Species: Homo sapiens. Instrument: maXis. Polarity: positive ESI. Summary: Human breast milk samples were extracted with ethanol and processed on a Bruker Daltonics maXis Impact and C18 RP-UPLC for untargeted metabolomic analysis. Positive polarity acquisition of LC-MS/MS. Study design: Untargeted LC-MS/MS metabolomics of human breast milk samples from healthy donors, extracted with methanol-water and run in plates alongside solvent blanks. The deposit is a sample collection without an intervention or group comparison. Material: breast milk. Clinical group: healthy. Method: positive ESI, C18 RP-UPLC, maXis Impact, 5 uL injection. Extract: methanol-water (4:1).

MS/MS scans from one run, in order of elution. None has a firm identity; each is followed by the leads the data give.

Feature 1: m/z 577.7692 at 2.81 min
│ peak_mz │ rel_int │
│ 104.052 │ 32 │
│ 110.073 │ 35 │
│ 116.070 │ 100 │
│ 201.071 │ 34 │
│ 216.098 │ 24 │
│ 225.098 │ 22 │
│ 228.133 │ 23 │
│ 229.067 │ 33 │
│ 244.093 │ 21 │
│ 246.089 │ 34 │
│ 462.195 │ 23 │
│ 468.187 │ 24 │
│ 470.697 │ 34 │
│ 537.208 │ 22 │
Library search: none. No formula scored well. Low-mass fragments fit 116.070 C5H10NO2+.

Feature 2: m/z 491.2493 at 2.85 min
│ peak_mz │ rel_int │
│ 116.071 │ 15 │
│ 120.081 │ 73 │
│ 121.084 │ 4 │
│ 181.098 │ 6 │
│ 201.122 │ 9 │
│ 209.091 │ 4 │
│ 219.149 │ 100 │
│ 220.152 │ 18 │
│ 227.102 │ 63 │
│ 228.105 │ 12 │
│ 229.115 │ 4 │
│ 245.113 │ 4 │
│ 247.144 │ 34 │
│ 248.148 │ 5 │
Best ion formula, uncertain: C24H35N4O7+. Confidence 0.74.
Annotated peaks: 247.144 C14H19N2O2+ | 227.102 C10H15N2O4+ | 219.149 C13H19N2O+ | 181.098 C9H13N2O2+ | 120.081 C8H10N+ | 116.071 C5H10NO2+
Possible structures for C24H34N4O7 [M+H]+ (probability): 0.08 CC(C)C(NC(=O)C(N)Cc1ccccc1)C(=O)NC(CCC(=O)O)C(=O)N1CCCC1C(=O)O (in silico) | 0.03 CC(C)C(N)C(=O)NC(Cc1ccccc1)C(=O)NC(CCC(=O)O)C(=O)N1CCCC1C(=O)O (in silico) | 0.89 not listed

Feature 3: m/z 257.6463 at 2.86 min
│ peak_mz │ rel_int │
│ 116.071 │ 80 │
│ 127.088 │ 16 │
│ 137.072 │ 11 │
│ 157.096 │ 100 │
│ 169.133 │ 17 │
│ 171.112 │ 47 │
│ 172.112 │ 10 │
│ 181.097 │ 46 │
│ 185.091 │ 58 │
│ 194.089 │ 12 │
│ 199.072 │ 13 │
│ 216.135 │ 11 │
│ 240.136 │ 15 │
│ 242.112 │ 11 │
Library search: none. No formula scored well.
